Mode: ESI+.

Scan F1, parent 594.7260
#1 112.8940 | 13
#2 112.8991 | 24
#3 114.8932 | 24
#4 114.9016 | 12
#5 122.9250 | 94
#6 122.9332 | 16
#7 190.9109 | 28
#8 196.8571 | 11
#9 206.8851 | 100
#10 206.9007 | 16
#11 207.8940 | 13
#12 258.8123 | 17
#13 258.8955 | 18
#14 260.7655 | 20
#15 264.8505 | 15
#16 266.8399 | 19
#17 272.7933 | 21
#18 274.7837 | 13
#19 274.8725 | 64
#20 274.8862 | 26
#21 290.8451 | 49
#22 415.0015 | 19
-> Reads as inorganic or metal-containing ion. (p = 0.65). RT 0.4 min.

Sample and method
Source given for the study: cover crops
Preparation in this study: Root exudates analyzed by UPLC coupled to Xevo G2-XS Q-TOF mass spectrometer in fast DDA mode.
Study design: Root exudates of about 19 cover crop species were profiled by untapped LC-MS/MS in data-dependent acquisition mode. Each species has about three replicates, alongside pooled QC and blank samples. The design supports comparing exudate profiles between species.
Run details: material: root exudate
Title: CoverCrop RootExudates LCMS/MS DDA
